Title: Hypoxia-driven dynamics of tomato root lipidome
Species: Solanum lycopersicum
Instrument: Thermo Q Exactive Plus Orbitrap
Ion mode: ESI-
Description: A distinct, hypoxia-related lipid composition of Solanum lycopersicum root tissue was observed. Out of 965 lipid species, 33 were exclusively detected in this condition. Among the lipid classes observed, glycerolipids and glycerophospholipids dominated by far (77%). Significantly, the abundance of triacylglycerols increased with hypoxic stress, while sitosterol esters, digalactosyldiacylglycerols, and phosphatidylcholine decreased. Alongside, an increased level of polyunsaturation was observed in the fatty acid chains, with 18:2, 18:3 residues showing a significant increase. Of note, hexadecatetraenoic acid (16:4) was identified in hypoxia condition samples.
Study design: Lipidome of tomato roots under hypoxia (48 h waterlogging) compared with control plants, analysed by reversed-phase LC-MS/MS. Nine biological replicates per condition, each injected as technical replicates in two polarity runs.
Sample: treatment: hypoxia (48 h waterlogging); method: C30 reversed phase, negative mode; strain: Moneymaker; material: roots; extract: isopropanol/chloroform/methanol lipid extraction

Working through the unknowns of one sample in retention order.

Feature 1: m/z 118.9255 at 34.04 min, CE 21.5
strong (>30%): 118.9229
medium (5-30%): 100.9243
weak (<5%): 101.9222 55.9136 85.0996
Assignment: Likely inorganic or metal-containing ion. Estimated probability 0.65. The spectrum may be mixed.

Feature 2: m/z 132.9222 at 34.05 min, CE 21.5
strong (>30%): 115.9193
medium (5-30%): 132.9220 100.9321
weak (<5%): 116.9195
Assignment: Likely inorganic or metal-containing ion. This scan alone may not settle the call. Estimated probability 0.78.

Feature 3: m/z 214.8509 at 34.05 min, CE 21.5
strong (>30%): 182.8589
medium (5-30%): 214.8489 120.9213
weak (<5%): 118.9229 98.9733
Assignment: Likely inorganic or metal-containing ion. This scan alone may not settle the call. Estimated probability 0.78. The spectrum may be mixed.

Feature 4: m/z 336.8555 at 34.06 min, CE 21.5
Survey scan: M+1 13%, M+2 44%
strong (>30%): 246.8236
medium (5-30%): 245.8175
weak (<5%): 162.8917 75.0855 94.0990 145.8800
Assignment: Likely inorganic or metal-containing ion. Estimated probability 0.80.

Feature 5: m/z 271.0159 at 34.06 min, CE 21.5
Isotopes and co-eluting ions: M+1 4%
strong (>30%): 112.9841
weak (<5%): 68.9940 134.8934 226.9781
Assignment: Likely inorganic or metal-containing ion. Estimated probability 0.80.

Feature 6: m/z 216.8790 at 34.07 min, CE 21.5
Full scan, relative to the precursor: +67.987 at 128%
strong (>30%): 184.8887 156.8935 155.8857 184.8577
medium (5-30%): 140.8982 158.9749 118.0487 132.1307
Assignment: Likely inorganic or metal-containing ion. Estimated probability 0.80.

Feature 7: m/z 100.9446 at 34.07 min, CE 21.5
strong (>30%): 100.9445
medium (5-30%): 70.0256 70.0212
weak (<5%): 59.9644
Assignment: Likely inorganic or metal-containing ion. This scan alone may not settle the call. Estimated probability 0.78. The spectrum may be mixed.

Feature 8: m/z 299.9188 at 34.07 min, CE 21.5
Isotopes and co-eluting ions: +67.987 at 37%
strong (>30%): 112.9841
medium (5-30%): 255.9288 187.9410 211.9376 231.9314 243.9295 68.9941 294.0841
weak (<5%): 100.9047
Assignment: Likely inorganic or metal-containing ion. Estimated probability 0.80.

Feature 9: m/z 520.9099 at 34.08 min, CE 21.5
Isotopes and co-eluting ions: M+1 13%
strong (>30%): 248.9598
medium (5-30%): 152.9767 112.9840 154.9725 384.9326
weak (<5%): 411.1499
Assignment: Likely inorganic or metal-containing ion. Estimated probability 0.80.

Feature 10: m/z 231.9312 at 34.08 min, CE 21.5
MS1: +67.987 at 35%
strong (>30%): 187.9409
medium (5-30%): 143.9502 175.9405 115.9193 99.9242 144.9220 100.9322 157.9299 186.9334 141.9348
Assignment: Likely inorganic or metal-containing ion. Estimated probability 0.80.

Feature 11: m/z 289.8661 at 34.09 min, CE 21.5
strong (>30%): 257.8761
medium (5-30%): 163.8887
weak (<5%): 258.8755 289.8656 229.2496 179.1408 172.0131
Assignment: Likely inorganic or metal-containing ion. This scan alone may not settle the call. Estimated probability 0.78.

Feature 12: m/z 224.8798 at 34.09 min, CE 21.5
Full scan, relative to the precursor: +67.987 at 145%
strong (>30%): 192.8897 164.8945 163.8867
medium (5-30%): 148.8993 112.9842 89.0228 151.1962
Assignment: Likely inorganic or metal-containing ion. Estimated probability 0.80.

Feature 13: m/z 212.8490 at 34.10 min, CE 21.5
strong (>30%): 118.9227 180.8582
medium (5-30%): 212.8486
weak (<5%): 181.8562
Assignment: Likely inorganic or metal-containing ion. Estimated probability 0.80. The spectrum may be mixed.

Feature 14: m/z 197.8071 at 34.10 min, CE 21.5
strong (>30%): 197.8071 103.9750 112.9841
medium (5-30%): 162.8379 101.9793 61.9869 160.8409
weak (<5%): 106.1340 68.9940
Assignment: Likely inorganic or metal-containing ion. Estimated probability 0.80. The spectrum may be mixed.

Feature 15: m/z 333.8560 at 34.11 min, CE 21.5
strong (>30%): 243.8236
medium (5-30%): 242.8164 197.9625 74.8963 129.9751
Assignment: Likely inorganic or metal-containing ion. This scan alone may not settle the call. Estimated probability 0.78.

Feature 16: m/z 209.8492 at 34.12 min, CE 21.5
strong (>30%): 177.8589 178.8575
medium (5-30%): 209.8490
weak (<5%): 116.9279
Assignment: Likely inorganic or metal-containing ion. This scan alone may not settle the call. Estimated probability 0.78.

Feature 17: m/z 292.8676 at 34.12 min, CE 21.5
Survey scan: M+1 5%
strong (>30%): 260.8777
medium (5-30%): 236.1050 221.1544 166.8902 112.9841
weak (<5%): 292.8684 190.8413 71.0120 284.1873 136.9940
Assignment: Likely inorganic or metal-containing ion. Estimated probability 0.80.

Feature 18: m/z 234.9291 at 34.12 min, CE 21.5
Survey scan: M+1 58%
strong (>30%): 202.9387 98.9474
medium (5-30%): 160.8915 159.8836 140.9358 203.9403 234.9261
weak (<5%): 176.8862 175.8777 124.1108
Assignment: Likely inorganic or metal-containing ion. Estimated probability 0.80.

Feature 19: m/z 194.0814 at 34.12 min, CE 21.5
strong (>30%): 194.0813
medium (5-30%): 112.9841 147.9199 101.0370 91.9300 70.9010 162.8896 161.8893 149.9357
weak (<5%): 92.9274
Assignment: Likely inorganic or metal-containing ion. This scan alone may not settle the call. Estimated probability 0.78. The spectrum may be mixed.

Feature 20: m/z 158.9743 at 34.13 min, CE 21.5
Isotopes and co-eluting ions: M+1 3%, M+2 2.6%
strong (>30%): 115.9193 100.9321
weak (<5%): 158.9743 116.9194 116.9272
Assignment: Likely inorganic or metal-containing ion. Estimated probability 0.80.

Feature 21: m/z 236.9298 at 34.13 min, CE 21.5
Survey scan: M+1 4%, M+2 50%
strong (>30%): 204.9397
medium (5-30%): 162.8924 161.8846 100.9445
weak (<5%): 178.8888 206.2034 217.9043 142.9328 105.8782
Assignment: Likely inorganic or metal-containing ion. Estimated probability 0.80.

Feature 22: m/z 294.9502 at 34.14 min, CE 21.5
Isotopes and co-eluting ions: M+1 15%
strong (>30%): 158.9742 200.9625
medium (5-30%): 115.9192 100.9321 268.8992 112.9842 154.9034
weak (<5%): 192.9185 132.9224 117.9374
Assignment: Likely inorganic or metal-containing ion. Estimated probability 0.80.

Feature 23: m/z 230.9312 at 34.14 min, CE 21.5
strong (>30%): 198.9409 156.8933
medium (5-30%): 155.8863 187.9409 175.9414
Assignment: Likely inorganic or metal-containing ion. Estimated probability 0.80.

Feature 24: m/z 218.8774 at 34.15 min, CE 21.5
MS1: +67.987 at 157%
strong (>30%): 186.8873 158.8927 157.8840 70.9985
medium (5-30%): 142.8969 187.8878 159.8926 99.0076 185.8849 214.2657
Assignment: Likely inorganic or metal-containing ion. Estimated probability 0.80.

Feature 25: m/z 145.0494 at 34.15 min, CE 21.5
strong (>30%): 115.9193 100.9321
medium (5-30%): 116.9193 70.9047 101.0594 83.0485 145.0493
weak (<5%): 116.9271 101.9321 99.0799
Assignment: Likely inorganic or metal-containing ion. Estimated probability 0.80. The spectrum may be mixed.

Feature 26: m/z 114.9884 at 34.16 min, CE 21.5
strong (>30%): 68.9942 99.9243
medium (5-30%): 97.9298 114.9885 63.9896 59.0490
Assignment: Likely inorganic or metal-containing ion. This scan alone may not settle the call. Estimated probability 0.78. The spectrum may be mixed.

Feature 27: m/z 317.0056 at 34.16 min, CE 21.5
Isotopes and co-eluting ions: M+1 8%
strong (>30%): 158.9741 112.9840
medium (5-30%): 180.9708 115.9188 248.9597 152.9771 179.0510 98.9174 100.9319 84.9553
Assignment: Likely inorganic or metal-containing ion. Estimated probability 0.80.

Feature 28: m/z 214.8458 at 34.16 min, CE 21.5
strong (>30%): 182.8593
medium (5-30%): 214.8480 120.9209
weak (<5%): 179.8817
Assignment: Likely inorganic or metal-containing ion. This scan alone may not settle the call. Estimated probability 0.78. The spectrum may be mixed.

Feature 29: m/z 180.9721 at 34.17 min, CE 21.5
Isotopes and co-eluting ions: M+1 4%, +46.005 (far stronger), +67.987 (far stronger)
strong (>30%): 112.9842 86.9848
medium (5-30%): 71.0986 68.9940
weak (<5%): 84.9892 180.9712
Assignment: Likely inorganic or metal-containing ion. Estimated probability 0.80.

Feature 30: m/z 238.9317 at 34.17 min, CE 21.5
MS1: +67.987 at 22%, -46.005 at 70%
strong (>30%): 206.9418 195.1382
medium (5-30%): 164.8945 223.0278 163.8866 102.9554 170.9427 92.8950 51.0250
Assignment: Likely inorganic or metal-containing ion. Estimated probability 0.80.
